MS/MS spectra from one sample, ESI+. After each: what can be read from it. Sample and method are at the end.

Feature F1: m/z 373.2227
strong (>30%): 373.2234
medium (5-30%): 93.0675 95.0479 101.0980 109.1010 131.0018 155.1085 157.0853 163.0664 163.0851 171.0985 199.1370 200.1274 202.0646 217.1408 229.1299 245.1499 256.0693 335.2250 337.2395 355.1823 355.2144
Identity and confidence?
Ion formula probably C19H33O7+. This scan alone may not settle the call. Eluted at 3.8 min.

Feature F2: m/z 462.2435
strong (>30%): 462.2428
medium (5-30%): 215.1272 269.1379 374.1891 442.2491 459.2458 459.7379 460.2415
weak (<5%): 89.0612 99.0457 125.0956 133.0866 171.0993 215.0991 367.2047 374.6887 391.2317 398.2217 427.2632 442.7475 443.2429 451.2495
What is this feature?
By mass alone: 133.0866 C6H13O3+. Possible markers: 133.0866 (polyethylene glycol unit). No confident formula. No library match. Eluted at 3.8 min.

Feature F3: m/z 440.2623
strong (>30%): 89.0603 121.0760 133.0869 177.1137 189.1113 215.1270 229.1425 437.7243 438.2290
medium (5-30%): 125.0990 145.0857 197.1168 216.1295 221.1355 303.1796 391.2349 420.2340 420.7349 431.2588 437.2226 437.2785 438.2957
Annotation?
By mass alone: 121.0760 C7H9N2+, 89.0603 C4H9O2+. Possible markers: 89.0603 (polyethylene glycol unit). No confident formula. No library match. Eluted at 3.8 min.

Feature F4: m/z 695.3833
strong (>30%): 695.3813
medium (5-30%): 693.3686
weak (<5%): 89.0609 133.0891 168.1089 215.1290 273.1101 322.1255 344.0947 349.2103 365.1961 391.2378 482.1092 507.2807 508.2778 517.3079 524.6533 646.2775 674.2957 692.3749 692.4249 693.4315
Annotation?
Ion formula C31H60NaO15+; adduct and structure open. Another ion of the same compound would help confirm this. Eluted at 3.8 min.

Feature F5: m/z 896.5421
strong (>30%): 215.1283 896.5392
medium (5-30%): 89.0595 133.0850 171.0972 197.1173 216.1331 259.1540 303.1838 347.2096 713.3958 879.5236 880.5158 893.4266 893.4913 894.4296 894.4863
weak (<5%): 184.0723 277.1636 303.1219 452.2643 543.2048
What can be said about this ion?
Fragments: 259.1540 C13H23O5+, 215.1283 C11H19O4+, 133.0850 C6H13O3+. Ion formula probably C40H82NO20+. Eluted at 3.8 min.
Structure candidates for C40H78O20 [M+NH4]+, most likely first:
20% O=C(O)CCCCCCCC(=O)OCCOCCOCCOCCOCCOCCOCCOCCOCCOCCOCCOCCOCCOCCOCC(O)CO (in silico)
80% none of these

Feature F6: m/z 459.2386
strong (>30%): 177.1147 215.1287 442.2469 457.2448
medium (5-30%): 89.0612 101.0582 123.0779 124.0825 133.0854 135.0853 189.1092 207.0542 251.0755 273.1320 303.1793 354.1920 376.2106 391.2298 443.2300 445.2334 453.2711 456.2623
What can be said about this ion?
Ion formula probably C26H35O7+. This scan alone may not settle the call. Eluted at 3.8 min.

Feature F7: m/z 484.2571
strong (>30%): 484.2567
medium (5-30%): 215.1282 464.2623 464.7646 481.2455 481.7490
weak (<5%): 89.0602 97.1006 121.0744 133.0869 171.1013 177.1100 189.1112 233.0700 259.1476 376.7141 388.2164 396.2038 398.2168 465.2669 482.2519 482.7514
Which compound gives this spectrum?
By mass alone: 97.1006 C7H13+, 89.0602 C4H9O2+. Possible markers: 89.0602 (polyethylene glycol unit). No confident formula. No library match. Eluted at 3.8 min.

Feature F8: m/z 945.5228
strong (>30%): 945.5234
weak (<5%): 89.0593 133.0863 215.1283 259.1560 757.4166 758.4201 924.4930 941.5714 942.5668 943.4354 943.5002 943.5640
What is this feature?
By mass alone: 133.0863 C6H13O3+, 89.0593 C4H9O2+. Possible markers: 133.0863 (polyethylene glycol unit), 89.0593 (polyethylene glycol unit). No confident formula. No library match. Eluted at 3.8 min.

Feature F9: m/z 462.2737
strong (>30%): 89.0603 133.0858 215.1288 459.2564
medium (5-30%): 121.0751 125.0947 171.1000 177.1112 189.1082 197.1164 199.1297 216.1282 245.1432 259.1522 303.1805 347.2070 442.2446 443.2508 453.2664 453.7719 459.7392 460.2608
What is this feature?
By mass alone: 133.0858 C6H13O3+, 89.0603 C4H9O2+. Possible markers: 133.0858 (polyethylene glycol unit), 89.0603 (polyethylene glycol unit). No confident formula. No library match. Eluted at 3.8 min.

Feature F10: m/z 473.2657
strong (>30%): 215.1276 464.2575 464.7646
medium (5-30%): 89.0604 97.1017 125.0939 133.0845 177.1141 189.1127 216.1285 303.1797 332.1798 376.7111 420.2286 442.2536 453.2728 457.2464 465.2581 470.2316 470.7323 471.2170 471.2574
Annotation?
By mass alone: 97.1017 C7H13+, 89.0604 C4H9O2+. No confident formula. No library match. Eluted at 3.8 min.

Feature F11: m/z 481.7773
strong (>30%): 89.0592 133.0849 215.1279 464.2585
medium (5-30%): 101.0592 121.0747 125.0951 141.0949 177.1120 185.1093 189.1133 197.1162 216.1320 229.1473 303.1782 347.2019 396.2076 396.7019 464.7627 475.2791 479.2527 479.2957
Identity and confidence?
By mass alone: 89.0592 C4H9O2+. Possible markers: 89.0592 (polyethylene glycol unit). No confident formula. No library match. Eluted at 3.9 min.

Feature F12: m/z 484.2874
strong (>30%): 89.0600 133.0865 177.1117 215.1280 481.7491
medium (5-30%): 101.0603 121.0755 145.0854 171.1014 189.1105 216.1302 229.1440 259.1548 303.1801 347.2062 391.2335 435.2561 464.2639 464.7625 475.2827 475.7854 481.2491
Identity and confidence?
By mass alone: 133.0865 C6H13O3+, 121.0755 C7H9N2+, 89.0600 C4H9O2+. Possible markers: 133.0865 (polyethylene glycol unit), 89.0600 (polyethylene glycol unit). No confident formula. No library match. Eluted at 3.9 min.

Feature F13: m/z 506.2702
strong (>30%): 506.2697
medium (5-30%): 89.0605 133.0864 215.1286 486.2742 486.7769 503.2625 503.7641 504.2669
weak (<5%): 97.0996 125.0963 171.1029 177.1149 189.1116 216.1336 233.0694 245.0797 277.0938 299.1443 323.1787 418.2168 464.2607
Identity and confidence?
Neutral losses: C2H2O to 464.2607. By mass alone: 133.0864 C6H13O3+, 125.0963 C8H13O+. Possible markers: 133.0864 (polyethylene glycol unit). No confident formula. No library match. Eluted at 3.9 min.

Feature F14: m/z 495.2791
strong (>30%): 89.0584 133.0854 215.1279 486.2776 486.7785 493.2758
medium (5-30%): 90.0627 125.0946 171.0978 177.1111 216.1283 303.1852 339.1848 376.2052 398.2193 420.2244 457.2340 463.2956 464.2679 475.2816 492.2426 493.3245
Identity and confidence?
Ion formula probably C23H43O11+. This scan alone may not settle the call. Eluted at 3.9 min.

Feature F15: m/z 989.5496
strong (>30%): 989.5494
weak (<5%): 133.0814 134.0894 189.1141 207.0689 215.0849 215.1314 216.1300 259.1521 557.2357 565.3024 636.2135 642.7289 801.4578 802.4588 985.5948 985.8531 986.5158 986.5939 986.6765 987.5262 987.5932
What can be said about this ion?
Ion formula probably C46H85O22+. Another ion of the same compound would help confirm this. Eluted at 3.9 min.

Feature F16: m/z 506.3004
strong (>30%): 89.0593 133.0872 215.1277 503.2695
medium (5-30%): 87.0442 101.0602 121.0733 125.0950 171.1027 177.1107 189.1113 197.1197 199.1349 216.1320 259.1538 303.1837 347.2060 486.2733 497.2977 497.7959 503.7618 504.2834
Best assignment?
By mass alone: 101.0602 C5H9O2+, 89.0593 C4H9O2+, 87.0442 C4H7O2+. Possible markers: 89.0593 (polyethylene glycol unit). No confident formula. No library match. Eluted at 3.9 min.

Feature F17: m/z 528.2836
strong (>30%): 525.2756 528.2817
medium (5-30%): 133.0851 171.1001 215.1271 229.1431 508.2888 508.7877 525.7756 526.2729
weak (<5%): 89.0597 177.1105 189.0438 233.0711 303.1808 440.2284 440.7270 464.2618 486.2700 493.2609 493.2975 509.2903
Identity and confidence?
By mass alone: 89.0597 C4H9O2+. No confident formula. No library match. Eluted at 3.9 min.

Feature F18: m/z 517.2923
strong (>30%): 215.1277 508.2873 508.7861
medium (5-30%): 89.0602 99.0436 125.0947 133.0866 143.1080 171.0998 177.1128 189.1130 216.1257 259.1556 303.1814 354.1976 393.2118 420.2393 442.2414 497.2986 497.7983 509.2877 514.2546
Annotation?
By mass alone: 133.0866 C6H13O3+, 89.0602 C4H9O2+. Possible markers: 133.0866 (polyethylene glycol unit), 89.0602 (polyethylene glycol unit). No confident formula. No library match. Eluted at 3.9 min.

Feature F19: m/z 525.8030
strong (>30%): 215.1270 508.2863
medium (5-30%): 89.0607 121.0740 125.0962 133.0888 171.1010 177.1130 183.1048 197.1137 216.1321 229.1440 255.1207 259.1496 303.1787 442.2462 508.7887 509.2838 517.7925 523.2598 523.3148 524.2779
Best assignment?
By mass alone: 125.0962 C8H13O+. No confident formula. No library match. Eluted at 3.9 min.

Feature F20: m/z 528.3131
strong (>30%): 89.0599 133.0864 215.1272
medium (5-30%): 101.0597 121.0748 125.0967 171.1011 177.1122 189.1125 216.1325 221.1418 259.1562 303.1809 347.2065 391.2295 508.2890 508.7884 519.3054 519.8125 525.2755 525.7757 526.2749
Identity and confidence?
By mass alone: 133.0864 C6H13O3+, 101.0597 C5H9O2+, 89.0599 C4H9O2+. Possible markers: 133.0864 (polyethylene glycol unit), 89.0599 (polyethylene glycol unit). No confident formula. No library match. Eluted at 3.9 min.

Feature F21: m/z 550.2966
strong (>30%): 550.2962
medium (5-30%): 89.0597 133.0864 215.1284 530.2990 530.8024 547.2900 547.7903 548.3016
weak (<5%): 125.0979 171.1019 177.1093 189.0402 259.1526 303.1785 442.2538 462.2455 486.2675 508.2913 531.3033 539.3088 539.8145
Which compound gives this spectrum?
By mass alone: 171.1019 C9H15O3+, 133.0864 C6H13O3+, 89.0597 C4H9O2+. Possible markers: 133.0864 (polyethylene glycol unit), 89.0597 (polyethylene glycol unit). No confident formula. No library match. Eluted at 3.9 min.

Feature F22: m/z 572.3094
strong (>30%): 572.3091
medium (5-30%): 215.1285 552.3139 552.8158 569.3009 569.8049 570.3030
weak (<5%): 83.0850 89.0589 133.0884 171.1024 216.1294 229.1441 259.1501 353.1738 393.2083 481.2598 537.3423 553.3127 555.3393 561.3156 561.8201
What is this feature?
By mass alone: 171.1024 C9H15O3+, 83.0850 C6H11+. No confident formula. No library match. Eluted at 3.9 min.
